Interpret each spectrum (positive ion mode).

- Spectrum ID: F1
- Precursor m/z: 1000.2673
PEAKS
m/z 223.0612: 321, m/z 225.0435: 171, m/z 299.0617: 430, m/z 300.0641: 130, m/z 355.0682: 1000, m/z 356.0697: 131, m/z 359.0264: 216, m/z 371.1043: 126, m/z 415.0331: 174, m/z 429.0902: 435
Reads as siloxane background ion. RT 10.5 min.

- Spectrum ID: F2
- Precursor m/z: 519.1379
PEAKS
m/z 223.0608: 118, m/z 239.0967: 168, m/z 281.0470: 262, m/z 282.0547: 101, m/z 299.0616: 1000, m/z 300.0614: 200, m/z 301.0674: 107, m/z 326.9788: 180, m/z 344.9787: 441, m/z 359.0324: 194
Reads as siloxane background ion. This scan alone may not settle the call. RT 10.6 min.

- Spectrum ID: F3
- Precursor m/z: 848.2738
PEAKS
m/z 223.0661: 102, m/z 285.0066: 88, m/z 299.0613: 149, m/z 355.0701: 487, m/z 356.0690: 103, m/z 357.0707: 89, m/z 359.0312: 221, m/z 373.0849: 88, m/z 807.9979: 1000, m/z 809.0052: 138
Reads as siloxane background ion. RT 10.8 min.

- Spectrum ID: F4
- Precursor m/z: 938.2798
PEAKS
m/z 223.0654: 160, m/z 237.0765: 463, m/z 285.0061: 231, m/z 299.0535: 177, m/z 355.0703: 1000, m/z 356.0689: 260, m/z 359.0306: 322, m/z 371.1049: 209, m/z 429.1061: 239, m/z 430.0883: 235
Reads as siloxane background ion. This scan alone may not settle the call. RT 10.8 min.

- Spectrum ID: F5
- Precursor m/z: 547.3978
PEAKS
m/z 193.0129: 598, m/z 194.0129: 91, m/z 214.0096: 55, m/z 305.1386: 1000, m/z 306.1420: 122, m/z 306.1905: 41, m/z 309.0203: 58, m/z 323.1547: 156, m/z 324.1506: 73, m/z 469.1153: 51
[M+H]+ of C33H54O6; a weak lead is Tris(2-ethylhexyl)trimellitate, CCCCC(CC)COC(=O)c1ccc(C(=O)OCC(CC)CCCC)c(C(=O)OCC(CC)CCCC)c1 or something close to it. Class: Benzene and substituted derivatives. This scan alone may not settle the call. RT 10.8 min.
Possible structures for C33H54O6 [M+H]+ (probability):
  trioctyl benzene-1,2,4-tricarboxylate, CCCCCCCCOC(=O)c1ccc(C(=O)OCCCCCCCC)c(C(=O)OCCCCCCCC)c1: 0.30
  Tris(2-ethylhexyl)trimellitate, CCCCC(CC)COC(=O)c1ccc(C(=O)OCC(CC)CCCC)c(C(=O)OCC(CC)CCCC)c1: 0.23
  other: 0.47
Annotated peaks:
  m/z 193.0129 C9H5O5+
  m/z 305.1386 C17H21O5+

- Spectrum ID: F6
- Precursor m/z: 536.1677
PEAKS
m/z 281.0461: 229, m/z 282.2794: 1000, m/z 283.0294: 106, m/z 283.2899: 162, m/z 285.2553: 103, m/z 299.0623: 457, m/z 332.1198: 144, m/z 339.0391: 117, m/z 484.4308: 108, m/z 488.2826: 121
Reads as siloxane background ion. This scan alone may not settle the call. RT 11.1 min.

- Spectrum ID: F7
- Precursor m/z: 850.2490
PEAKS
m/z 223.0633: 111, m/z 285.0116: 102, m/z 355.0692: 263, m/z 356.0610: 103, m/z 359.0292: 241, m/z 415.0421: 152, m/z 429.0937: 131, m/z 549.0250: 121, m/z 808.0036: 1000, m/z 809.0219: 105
Reads as siloxane background ion. This scan alone may not settle the call. RT 11.1 min.

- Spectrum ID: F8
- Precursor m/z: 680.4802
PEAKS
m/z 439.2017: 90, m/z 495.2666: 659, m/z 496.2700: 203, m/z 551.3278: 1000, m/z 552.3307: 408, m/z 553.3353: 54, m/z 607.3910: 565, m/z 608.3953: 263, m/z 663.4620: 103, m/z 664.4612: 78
[M+NH4]+ of C42H63O4P, probably Tris(2,4-di-tert-butylphenyl)phosphate, CC(C)(C)c1ccc(OP(=O)(Oc2ccc(C(C)(C)C)cc2C(C)(C)C)Oc2ccc(C(C)(C)C)cc2C(C)(C)C)c(C(C)(C)C)c1. RT 11.4 min.
Possible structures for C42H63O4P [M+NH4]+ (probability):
  Tris(2,4-di-tert-butylphenyl)phosphate, CC(C)(C)c1ccc(OP(=O)(Oc2ccc(C(C)(C)C)cc2C(C)(C)C)Oc2ccc(C(C)(C)C)cc2C(C)(C)C)c(C(C)(C)C)c1: 0.80
  other: 0.20
Annotated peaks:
  m/z 439.2017 C26H32O4P+
  m/z 495.2666 C30H40O4P+
  m/z 551.3278 C34H48O4P+
  m/z 607.3910 C38H56O4P+

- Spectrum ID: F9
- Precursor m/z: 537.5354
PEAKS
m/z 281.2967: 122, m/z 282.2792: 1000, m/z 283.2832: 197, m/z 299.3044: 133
[M+H]+ of C34H68N2O2; a weak lead is N-[2-(hexadecanoylamino)ethyl]hexadecanamide, CCCCCCCCCCCCCCCC(=O)NCCNC(=O)CCCCCCCCCCCCCCC or something close to it. Class: Fatty Acyls. RT 11.4 min.
Possible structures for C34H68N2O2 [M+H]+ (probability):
  N-[2-(hexadecanoylamino)ethyl]hexadecanamide, CCCCCCCCCCCCCCCC(=O)NCCNC(=O)CCCCCCCCCCCCCCC: 0.68
  other: 0.32
Annotated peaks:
  m/z 282.2792 C18H36NO+
  m/z 299.3044 C18H39N2O+

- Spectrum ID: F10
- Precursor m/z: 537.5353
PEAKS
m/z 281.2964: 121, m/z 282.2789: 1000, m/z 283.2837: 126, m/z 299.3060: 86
[M+H]+ of C34H68N2O2; a weak lead is N-[2-(hexadecanoylamino)ethyl]hexadecanamide, CCCCCCCCCCCCCCCC(=O)NCCNC(=O)CCCCCCCCCCCCCCC or something close to it. RT 11.4 min.
Possible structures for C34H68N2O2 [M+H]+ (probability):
  N-[2-(hexadecanoylamino)ethyl]hexadecanamide, CCCCCCCCCCCCCCCC(=O)NCCNC(=O)CCCCCCCCCCCCCCC: 0.68
  other: 0.32
Annotated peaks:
  m/z 282.2789 C18H36NO+
  m/z 299.3060 C18H39N2O+

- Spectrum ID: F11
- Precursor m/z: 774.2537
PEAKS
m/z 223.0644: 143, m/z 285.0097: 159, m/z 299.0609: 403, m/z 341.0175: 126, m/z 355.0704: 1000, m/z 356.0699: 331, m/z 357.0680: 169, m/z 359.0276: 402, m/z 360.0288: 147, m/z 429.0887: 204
Reads as siloxane background ion. RT 11.4 min.

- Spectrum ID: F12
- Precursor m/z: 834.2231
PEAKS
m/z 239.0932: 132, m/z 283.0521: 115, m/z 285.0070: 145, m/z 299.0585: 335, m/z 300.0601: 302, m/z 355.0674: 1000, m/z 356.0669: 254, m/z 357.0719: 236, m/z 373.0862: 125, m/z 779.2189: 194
Reads as siloxane background ion. This scan alone may not settle the call. RT 11.5 min.

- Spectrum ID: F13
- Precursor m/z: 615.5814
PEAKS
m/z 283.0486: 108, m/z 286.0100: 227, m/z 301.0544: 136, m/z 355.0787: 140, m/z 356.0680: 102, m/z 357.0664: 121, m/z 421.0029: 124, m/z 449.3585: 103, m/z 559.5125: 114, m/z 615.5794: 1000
Best ion formula, uncertain: C38H76N2NaO2+. Another ion of the same compound would help confirm this. RT 11.6 min.

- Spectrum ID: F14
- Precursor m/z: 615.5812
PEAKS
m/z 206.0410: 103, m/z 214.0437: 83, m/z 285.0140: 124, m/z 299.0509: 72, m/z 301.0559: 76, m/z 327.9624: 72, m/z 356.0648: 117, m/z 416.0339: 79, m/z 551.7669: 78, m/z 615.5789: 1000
Best ion formula, uncertain: C38H76N2NaO2+. Another ion of the same compound would help confirm this. RT 11.6 min.

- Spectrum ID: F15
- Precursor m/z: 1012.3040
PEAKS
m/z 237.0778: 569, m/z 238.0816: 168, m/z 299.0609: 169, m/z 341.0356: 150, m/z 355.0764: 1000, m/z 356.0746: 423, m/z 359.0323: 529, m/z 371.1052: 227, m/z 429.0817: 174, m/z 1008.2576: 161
Reads as siloxane background ion. This scan alone may not settle the call. RT 11.6 min.

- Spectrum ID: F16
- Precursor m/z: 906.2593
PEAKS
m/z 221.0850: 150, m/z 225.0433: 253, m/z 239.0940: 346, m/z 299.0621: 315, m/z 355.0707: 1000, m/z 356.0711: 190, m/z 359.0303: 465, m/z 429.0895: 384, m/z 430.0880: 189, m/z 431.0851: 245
Reads as siloxane background ion. RT 11.9 min.

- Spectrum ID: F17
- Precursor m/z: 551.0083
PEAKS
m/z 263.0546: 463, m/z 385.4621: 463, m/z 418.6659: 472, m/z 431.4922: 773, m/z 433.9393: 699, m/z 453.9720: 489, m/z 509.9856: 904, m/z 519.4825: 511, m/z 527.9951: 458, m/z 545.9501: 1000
Reads as inorganic or metal-containing ion. RT 12.2 min.

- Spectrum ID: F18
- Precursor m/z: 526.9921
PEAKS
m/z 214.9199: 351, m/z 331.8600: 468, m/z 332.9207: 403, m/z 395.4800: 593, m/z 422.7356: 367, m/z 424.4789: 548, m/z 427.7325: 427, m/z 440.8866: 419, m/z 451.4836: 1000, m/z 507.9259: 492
Reads as inorganic or metal-containing ion. RT 12.4 min.

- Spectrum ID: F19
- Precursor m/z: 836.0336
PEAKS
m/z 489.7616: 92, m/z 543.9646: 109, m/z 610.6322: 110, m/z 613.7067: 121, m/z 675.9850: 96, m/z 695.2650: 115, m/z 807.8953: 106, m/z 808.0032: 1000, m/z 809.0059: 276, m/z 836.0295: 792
Best ion formula, uncertain: C30H27N3NaO18S3+. RT 12.4 min.
Annotated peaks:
  m/z 808.0032 C28H23N3NaO18S3+
  m/z 836.0295 C30H27N3NaO18S3+ (precursor)

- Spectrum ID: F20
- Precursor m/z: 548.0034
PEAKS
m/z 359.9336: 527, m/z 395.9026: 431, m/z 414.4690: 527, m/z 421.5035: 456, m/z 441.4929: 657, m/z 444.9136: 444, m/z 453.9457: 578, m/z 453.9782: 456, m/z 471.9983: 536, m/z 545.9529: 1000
Reads as inorganic or metal-containing ion. RT 12.4 min.

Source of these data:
Instrument: maXis
Run details: run type: blank; method: C18 reversed phase, ESI, maXis Q-TOF
Title: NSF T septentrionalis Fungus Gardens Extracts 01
